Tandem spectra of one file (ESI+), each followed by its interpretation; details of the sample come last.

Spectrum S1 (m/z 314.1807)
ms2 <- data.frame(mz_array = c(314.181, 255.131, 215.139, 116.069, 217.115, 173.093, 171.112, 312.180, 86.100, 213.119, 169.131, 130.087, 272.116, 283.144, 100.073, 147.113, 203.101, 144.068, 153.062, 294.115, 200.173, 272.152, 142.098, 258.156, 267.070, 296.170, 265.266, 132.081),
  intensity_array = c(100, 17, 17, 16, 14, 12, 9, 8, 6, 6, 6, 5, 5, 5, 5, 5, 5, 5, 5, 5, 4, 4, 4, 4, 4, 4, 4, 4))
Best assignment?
Mass differences fit H2O to 296.170. Low-mass fragments fit 132.081 C9H10N+, 130.087 C6H12NO2+, 116.069 C5H10NO2+. Retention 98 s.

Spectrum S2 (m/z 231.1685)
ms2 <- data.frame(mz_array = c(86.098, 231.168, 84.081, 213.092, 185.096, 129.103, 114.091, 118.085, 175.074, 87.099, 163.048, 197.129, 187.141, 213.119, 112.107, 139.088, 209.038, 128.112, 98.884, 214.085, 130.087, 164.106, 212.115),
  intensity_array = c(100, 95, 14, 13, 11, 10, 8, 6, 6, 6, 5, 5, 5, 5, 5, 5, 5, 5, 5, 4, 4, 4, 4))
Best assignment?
Best ion formula, uncertain: C11H23N2O3+. Retention 100 s.

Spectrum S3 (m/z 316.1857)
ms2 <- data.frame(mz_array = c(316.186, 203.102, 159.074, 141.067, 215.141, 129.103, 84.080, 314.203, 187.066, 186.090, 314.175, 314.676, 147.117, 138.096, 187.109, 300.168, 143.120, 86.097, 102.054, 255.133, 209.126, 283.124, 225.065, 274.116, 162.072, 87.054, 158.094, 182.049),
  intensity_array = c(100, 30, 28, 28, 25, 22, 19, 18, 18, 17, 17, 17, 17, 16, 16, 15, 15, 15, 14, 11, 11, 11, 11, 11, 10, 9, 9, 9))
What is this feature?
Ion C14H26N3O5+, likely [M+H]+ of C14H25N3O5; structure open. This scan alone may not settle the call. Estimated probability 0.87. Retention 102 s.
Assigned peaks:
  84.080 C5H10N+
  86.097 C5H12N+
  87.054 C3H7N2O+
  102.054 C4H8NO2+
  129.103 C6H13N2O+ loss of C8H13NO4
  141.067 C6H9N2O2+ loss of C8H17NO3
  147.117 C11H15+ loss of C3H11N3O5
  186.090 C12H12NO+ loss of C2H14N2O4
  203.102 C8H15N2O4+ loss of C6H11NO
  209.126 C11H17N2O2+ loss of C3H9NO3
  255.133 C12H19N2O4+ loss of C2H7NO
  316.186 C14H26N3O5+ (precursor)

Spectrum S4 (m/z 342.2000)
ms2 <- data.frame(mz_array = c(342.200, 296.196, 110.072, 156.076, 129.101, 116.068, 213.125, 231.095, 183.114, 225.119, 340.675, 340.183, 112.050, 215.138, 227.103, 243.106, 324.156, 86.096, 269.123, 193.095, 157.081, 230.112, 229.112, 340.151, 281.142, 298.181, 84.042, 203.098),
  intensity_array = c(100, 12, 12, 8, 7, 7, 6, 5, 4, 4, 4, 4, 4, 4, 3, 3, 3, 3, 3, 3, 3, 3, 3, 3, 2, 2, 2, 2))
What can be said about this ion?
Mass differences fit CH2O2 to 296.196. Low-mass fragments fit 86.096 C5H12N+. Retention 105 s.

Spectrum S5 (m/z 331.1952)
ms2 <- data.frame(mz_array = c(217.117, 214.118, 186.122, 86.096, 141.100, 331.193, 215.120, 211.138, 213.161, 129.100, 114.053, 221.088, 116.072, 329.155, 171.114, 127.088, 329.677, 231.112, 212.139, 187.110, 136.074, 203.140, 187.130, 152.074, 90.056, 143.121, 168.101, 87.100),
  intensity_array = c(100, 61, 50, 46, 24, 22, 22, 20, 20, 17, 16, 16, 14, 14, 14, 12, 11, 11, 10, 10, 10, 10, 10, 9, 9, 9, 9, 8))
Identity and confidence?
Ion C14H27N4O5+, likely [M+H]+ of C14H26N4O5; structure open. This scan alone may not settle the call. Estimated probability 0.81. Retention 107 s.
Assigned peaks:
  86.096 C5H12N+
  116.072 C5H10NO2+
  129.100 C6H13N2O+
  141.100 C7H13N2O+ loss of C7H14N2O4
  168.101 C9H14NO2+ loss of C5H13N3O3
  186.122 C8H16N3O2+ loss of C6H11NO3
  203.140 C9H19N2O3+ loss of C5H8N2O2
  211.138 C6H19N4O4+ loss of C8H8O
  212.139 C10H18N3O2+ loss of C4H9NO3
  213.161 C11H21N2O2+ loss of C3H6N2O3
  214.118 C9H16N3O3+ loss of C5H11NO2
  217.117 C9H17N2O4+ loss of C5H10N2O
  221.088 C6H13N4O5+ loss of C8H14
  231.112 C13H15N2O2+ loss of CH12N2O3
  331.193 C14H27N4O5+ (precursor)

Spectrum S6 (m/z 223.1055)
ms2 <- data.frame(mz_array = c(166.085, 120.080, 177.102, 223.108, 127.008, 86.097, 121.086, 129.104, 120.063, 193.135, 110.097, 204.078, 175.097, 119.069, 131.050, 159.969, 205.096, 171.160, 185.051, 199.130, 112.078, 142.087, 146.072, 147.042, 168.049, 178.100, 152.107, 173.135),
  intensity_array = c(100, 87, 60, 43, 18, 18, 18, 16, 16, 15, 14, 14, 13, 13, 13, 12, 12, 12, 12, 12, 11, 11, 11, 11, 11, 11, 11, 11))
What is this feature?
[M+H]+ of C11H14N2O3; a weak lead is Glycyl-phenylalanine, NCC(=O)NC(Cc1ccccc1)C(=O)O or something close to it. Class: Carboxylic acids and derivatives. Estimated probability 0.58. Retention 108 s.
Assigned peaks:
  86.097 C5H12N+ loss of C6H3NO3
  110.097 C7H12N+ loss of C4H3NO3
  119.069 C5H11O3+ loss of C6H4N2
  120.080 C8H10N+ loss of C3H5NO3
  131.050 C9H7O+ loss of C2H8N2O2
  142.087 C7H12NO2+ loss of C4H3NO
  147.042 C9H7O2+ loss of C2H8N2O
  152.107 C9H14NO+ loss of C2HNO2
  166.085 C9H12NO2+ loss of C2H3NO
  177.102 C10H13N2O+ loss of CH2O2
  205.096 C11H13N2O2+ loss of H2O
  223.108 C11H15N2O3+ (precursor)
Ranked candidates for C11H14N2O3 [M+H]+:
  0.58 Glycyl-phenylalanine, NCC(=O)NC(Cc1ccccc1)C(=O)O
  0.42 something else

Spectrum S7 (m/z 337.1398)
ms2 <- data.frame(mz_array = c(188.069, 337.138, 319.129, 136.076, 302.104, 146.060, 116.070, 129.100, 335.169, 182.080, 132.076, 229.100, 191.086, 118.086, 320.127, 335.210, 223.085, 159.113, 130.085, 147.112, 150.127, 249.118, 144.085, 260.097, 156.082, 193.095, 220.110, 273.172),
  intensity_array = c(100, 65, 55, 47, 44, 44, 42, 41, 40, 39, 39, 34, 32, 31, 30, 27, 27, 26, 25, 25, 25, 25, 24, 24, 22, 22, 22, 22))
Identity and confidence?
Ion C16H21N2O6+, likely [M+H]+ of C16H20N2O6; structure open. This scan alone may not settle the call. Estimated probability 0.75. Retention 110 s.
Assigned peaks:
  116.070 C5H10NO2+
  118.086 C5H12NO2+
  130.085 C6H12NO2+
  136.076 C8H10NO+
  146.060 C9H8NO+ loss of C7H13NO5
  147.112 C6H15N2O2+ loss of C10H6O4
  150.127 C10H16N+ loss of C6H5NO6
  156.082 C11H10N+ loss of C5H11NO6
  159.113 C7H15N2O2+ loss of C9H6O4
  182.080 C9H12NO3+ loss of C7H9NO3
  188.069 C11H10NO2+ loss of C5H11NO4
  191.086 C15H11+ loss of CH10N2O6
  193.095 C10H13N2O2+ loss of C6H8O4
  223.085 C14H11N2O+ loss of C2H10O5
  302.104 C16H16NO5+ loss of H2O + NH3
  319.129 C16H19N2O5+ loss of H2O
  337.138 C16H21N2O6+ (precursor)

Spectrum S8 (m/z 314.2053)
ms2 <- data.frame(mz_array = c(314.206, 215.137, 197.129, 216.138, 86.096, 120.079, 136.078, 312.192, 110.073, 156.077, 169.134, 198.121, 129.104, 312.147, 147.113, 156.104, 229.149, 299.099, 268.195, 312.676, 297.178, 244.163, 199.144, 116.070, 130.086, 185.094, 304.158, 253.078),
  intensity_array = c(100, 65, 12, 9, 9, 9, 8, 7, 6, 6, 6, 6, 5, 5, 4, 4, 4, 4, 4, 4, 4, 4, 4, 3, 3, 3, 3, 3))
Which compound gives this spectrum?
Ion C15H28N3O4+, likely [M+H]+ of C15H27N3O4; structure open. Estimated probability 0.88. Retention 114 s.
Assigned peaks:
  86.096 C5H12N+
  116.070 C5H10NO2+ loss of C10H18N2O2
  120.079 C8H10N+ loss of C7H18N2O4
  130.086 C6H12NO2+ loss of C9H16N2O2
  147.113 C6H15N2O2+ loss of C9H13NO2
  156.077 C6H10N3O2+ loss of C9H18O2
  169.134 C9H17N2O+ loss of C6H11NO3
  185.094 C13H13O+ loss of C2H15N3O3
  197.129 C10H17N2O2+ loss of C5H11NO2
  198.121 C9H16N3O2+ loss of C6H12O2
  199.144 C10H19N2O2+ loss of C5H9NO2
  215.137 C10H19N2O3+ loss of C5H9NO
  244.163 C11H22N3O3+ loss of C4H6O
  297.178 C15H25N2O4+ loss of NH3
  314.206 C15H28N3O4+ (precursor)

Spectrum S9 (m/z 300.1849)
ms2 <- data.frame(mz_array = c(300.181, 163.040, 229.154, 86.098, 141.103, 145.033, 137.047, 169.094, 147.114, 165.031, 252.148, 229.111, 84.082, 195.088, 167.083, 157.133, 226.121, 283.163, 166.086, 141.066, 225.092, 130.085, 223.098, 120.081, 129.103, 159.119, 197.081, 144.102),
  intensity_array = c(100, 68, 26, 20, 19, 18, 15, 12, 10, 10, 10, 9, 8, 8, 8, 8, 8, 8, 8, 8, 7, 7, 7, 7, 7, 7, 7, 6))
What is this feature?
Low-mass fragments fit 141.103 C7H13N2O+, 84.082 C5H10N+. Retention 116 s.

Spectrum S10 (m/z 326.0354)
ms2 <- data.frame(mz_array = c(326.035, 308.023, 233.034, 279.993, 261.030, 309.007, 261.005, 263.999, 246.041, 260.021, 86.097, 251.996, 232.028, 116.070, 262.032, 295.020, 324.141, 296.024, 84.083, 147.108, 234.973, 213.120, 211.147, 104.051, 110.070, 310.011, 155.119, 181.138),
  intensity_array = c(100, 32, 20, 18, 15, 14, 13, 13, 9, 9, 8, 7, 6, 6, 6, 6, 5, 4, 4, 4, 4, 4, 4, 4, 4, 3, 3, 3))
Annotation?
Likely Urothion, CSc1c(C(O)CO)sc2nc3nc(N)[nH]c(=O)c3nc12 (C11H11N5O3S2, [M+H]+). Estimated probability 0.73. Retention 116 s.
Assigned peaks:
  104.051 C7H6N+
  110.070 C5H8N3+
  232.028 C9H6N5OS+ loss of C2H6O2S
  246.041 C10H8N5OS+ loss of CH4O2S
  260.021 C10H6N5O2S+ loss of CH6OS
  263.999 C9H6N5OS2+ (piece *c1sc2nc3nc(N)[nH]c(=O)c3nc2c1SC)
  279.993 C9H6N5O2S2+ loss of C2H6O
  296.024 C10H10N5O2S2+ loss of CH2O
  308.023 C11H10N5O2S2+ loss of H2O
  309.007 C11H9N4O3S2+ loss of NH3
  326.035 C11H12N5O3S2+ (precursor)
Ranked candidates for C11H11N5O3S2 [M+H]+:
  0.73 Urothion, CSc1c(C(O)CO)sc2nc3nc(N)[nH]c(=O)c3nc12
  0.27 something else

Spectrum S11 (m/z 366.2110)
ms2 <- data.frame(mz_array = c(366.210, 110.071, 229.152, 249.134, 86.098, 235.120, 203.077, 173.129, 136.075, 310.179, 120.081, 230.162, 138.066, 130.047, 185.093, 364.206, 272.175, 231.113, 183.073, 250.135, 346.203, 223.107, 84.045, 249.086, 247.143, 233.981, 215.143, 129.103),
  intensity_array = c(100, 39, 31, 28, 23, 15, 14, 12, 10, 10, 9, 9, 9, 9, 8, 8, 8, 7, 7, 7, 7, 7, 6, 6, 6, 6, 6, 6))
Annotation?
Ion C17H28N5O4+, likely [M+H]+ of C17H27N5O4; structure open. This scan alone may not settle the call. Estimated probability 0.87. Retention 117 s.
Assigned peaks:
  84.045 C4H6NO+
  110.071 C5H8N3+
  120.081 C8H10N+
  129.103 C6H13N2O+
  136.075 C8H10NO+
  138.066 C6H8N3O+
  173.129 C8H17N2O2+ loss of C9H11N3O2
  185.093 C8H13N2O3+ loss of C9H15N3O
  203.077 C6H11N4O4+ loss of C11H17N
  223.107 C11H15N2O3+ loss of C6H13N3O
  231.113 C13H15N2O2+ loss of C4H13N3O2
  247.143 C14H19N2O2+ loss of C3H9N3O2
  249.086 C12H13N2O4+ loss of C5H15N3
  249.134 C12H17N4O2+ loss of C5H11NO2
  272.175 C16H22N3O+ loss of CH6N2O3
  366.210 C17H28N5O4+ (precursor)
Ranked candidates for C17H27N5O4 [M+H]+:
  0.06 CCC(C)C(NC(=O)C1CCCN1C(=O)C(N)Cc1cnc[nH]1)C(=O)O
  0.04 CC(C)CC(NC(=O)C1CCCN1C(=O)C(N)Cc1cnc[nH]1)C(=O)O
  0.90 something else

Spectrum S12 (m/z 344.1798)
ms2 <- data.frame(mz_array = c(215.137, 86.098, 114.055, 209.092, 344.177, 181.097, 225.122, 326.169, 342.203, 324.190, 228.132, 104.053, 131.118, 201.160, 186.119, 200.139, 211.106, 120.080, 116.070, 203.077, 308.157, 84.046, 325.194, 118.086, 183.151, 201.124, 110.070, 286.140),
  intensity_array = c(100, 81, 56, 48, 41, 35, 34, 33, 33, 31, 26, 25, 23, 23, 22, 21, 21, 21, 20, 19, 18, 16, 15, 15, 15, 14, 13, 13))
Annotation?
Best ion formula, uncertain: C15H26N3O6+. This scan alone may not settle the call. Estimated probability 0.70. Retention 121 s.
Assigned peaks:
  84.046 C4H6NO+
  110.070 C5H8N3+
  114.055 C5H8NO2+
  116.070 C5H10NO2+
  118.086 C5H12NO2+
  120.080 C8H10N+
  131.118 C6H15N2O+
  181.097 C9H13N2O2+ loss of C6H13NO4
  200.139 C9H18N3O2+ loss of C6H8O4
  201.124 C9H17N2O3+ loss of C6H9NO3
  201.160 C10H21N2O2+ loss of C5H5NO4
  209.092 C10H13N2O3+ loss of C5H13NO3
  211.106 C10H15N2O3+ loss of C5H11NO3
  215.137 C10H19N2O3+ loss of C5H7NO3
  225.122 C11H17N2O3+ loss of C4H9NO3
  228.132 C10H18N3O3+ loss of C5H8O3
  286.140 C12H20N3O5+ loss of C3H6O
  308.157 C15H22N3O4+ loss of 2 H2O
  326.169 C15H24N3O5+ loss of H2O
  344.177 C15H26N3O6+ (precursor)

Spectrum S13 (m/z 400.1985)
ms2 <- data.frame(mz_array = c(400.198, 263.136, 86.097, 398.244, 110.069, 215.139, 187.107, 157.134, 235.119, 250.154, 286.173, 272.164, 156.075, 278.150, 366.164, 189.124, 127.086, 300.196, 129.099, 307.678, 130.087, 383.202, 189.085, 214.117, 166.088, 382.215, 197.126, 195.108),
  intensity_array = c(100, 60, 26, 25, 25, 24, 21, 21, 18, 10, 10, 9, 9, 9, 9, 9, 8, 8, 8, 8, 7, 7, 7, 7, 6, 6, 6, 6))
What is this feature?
Best ion formula, uncertain: C20H26N5O4+. Estimated probability 0.58. Retention 121 s.
Assigned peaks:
  86.097 C5H12N+
  110.069 C5H8N3+
  127.086 C6H11N2O+
  130.087 C6H12NO2+
  156.075 C6H10N3O2+
  157.134 C8H17N2O+
  187.107 C8H15N2O3+
  189.124 C8H17N2O3+
  195.108 C5H15N4O4+
  214.117 C9H16N3O3+ loss of C11H10N2O
  215.139 C10H19N2O3+ loss of C10H7N3O
  235.119 C11H15N4O2+ loss of C9H11NO2
  250.154 C13H20N3O2+ loss of C7H6N2O2
  263.136 C14H19N2O3+ loss of C6H7N3O
  272.164 C17H22NO2+ loss of C3H4N4O2
  278.150 C14H20N3O3+ loss of C6H6N2O
  400.198 C20H26N5O4+ (precursor)
Ranked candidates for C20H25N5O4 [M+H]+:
  0.43 NC(Cc1cnc[nH]1)C(=O)N1CCCC1C(=O)NC(Cc1ccccc1)C(=O)O
  0.57 something else

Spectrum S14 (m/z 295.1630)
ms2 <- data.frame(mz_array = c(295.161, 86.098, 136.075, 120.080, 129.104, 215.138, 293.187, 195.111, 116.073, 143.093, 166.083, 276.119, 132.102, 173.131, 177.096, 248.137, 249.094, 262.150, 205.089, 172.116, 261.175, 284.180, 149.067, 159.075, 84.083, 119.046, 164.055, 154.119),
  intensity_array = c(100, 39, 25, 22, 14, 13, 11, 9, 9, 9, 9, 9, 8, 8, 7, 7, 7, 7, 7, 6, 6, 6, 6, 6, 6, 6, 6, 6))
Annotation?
Likely H-Leu-Tyr-OH, CC(C)CC(N)C(=O)NC(Cc1ccc(O)cc1)C(=O)O or a close isomer (C15H22N2O4, [M+H]+). Class: Carboxylic acids and derivatives. This scan alone may not settle the call. Estimated probability 0.74. Retention 121 s.
Assigned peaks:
  86.098 C5H12N+
  119.046 C3H7N2O3+ loss of C12H16O
  120.080 C8H10N+ loss of C7H13NO4
  132.102 C6H14NO2+ loss of C9H9NO2
  136.075 C8H10NO+ loss of C7H13NO3
  159.075 C6H11N2O3+ loss of C9H12O
  173.131 C13H17+ loss of C2H6N2O4
  195.111 C10H15N2O2+ loss of C5H8O2
  215.138 C10H19N2O3+ loss of C5H4O
  295.161 C15H23N2O4+ (precursor)
Ranked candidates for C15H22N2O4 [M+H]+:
  0.30 H-Leu-Tyr-OH, CC(C)CC(N)C(=O)NC(Cc1ccc(O)cc1)C(=O)O
  0.10 Ile-Tyr, CCC(C)C(N)C(=O)NC(Cc1ccc(O)cc1)C(=O)O
  0.60 something else

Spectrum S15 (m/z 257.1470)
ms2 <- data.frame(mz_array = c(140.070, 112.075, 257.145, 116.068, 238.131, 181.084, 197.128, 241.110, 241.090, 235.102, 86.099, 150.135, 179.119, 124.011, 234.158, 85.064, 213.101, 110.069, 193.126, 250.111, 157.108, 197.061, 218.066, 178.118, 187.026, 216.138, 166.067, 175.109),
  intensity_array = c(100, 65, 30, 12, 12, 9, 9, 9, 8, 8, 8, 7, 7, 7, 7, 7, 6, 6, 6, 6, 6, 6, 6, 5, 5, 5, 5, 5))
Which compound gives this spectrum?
Ion formula C12H21N2O4+; adduct and structure open. This scan alone may not settle the call. Estimated probability 0.93. Retention 125 s.
Assigned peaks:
  85.064 C5H9O+ loss of C7H12N2O3
  112.075 C6H10NO+ loss of C6H11NO3
  140.070 C7H10NO2+ loss of C5H11NO2
  175.109 C7H15N2O3+ loss of C5H6O
  181.084 C10H13O3+ loss of C2H8N2O
  197.128 C10H17N2O2+ loss of C2H4O2

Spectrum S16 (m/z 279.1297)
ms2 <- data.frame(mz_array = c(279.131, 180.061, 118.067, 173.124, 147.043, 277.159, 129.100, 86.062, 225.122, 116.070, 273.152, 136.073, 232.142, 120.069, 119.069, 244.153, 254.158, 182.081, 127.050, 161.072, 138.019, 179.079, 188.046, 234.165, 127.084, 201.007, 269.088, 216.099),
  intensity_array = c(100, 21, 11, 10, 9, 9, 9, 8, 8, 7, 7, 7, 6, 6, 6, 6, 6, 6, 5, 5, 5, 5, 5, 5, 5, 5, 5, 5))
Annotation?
Ion C12H20N2NaO4+, likely [M+Na]+ of C12H20N2O4; structure open. This ion alone may not settle the call. Estimated probability 0.75. Retention 129 s.
Assigned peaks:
  116.070 C5H10NO2+ loss of C7H10NNaO2
  119.069 C5H11O3+ loss of C7H9N2NaO
  127.084 C4H12N2NaO+ loss of C8H8O3
  136.073 C6H11NNaO+ loss of C6H9NO3
  138.019 C6H4NO3+ loss of C6H16NNaO
  147.043 C9H7O2+ loss of C3H13N2NaO2
  161.072 C9H9N2O+ loss of C3H11NaO3
  180.061 C7H11NNaO3+ loss of C5H9NO
  182.081 C9H12NO3+ loss of C3H8NNaO
  216.099 C11H15NNaO2+ loss of CH5NO2
  279.131 C12H20N2NaO4+ (precursor)

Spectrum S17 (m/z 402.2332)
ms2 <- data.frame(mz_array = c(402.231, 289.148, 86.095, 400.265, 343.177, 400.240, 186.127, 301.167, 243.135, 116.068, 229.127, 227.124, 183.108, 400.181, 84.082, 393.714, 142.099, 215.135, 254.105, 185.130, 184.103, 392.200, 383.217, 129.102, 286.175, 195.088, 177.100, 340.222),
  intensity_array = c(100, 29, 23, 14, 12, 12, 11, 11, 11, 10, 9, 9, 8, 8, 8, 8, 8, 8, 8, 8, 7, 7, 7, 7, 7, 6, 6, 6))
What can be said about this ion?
Low-mass fragments fit 116.068 C5H10NO2+, 86.095 C5H12N+, 84.082 C5H10N+. Retention 131 s.

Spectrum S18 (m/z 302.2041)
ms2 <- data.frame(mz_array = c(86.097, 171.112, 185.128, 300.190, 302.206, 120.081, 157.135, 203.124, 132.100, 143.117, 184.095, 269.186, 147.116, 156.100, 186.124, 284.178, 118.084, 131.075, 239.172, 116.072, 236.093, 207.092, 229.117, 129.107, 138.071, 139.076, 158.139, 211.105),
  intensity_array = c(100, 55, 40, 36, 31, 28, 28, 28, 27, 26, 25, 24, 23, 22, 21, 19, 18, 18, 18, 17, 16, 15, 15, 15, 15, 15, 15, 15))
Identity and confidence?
Ion C14H28N3O4+, likely [M+H]+ of C14H27N3O4; structure open. This scan alone may not settle the call. Estimated probability 0.79. Retention 131 s.
Assigned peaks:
  86.097 C5H12N+
  116.072 C5H10NO2+ loss of C9H18N2O2
  120.081 C8H10N+ loss of C6H18N2O4
  132.100 C6H14NO2+ loss of C8H14N2O2
  139.076 C8H11O2+ loss of C6H17N3O2
  143.117 C7H15N2O+ loss of C7H13NO3
  147.116 C11H15+ loss of C3H13N3O4
  156.100 C8H14NO2+ loss of C6H14N2O2
  157.135 C8H17N2O+ loss of C6H11NO3
  171.112 C8H15N2O2+ loss of C6H13NO2
  184.095 C9H14NO3+ loss of C5H14N2O
  185.128 C9H17N2O2+ loss of C5H11NO2
  229.117 C10H17N2O4+ loss of C4H11N
  239.172 C13H23N2O2+ loss of CH5NO2
  302.206 C14H28N3O4+ (precursor)
Ranked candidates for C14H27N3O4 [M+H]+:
  0.13 Ala-Leu-Val, CC(C)CC(NC(=O)C(C)N)C(=O)NC(C(=O)O)C(C)C
  0.07 Ala-Ile-Val, CCC(C)C(NC(=O)C(C)N)C(=O)NC(C(=O)O)C(C)C
  0.80 something else

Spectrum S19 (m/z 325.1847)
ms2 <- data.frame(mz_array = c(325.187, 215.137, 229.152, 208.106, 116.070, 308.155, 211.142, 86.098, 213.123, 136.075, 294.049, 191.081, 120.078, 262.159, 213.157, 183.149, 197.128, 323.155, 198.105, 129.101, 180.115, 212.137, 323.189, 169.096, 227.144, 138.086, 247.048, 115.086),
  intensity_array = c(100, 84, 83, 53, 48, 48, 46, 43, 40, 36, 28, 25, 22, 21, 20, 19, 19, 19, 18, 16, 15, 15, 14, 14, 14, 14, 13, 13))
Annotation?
Mass differences fit NH3 to 308.155. Low-mass fragments fit 116.070 C5H10NO2+, 115.086 C5H11N2O+. Ranked ion formulas (unconfirmed): C15H25N4O4+ 0.31. Retention 132 s.

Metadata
Sample origin: Mus musculus
MS platform: maXis
Preparation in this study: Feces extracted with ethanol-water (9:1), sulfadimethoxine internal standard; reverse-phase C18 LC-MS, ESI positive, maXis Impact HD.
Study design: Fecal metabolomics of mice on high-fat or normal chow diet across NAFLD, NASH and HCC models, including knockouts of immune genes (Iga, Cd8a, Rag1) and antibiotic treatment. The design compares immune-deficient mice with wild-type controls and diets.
Strain: FVB
Health: FVB, NASH driven HCC, no IgA
Material: feces
Treatment: high-fat diet
Time: 5 months
Antibiotics: none
Extract: ethanol-water (9:1)
Method: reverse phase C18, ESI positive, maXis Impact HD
Genotype: Iga knockout
Dataset: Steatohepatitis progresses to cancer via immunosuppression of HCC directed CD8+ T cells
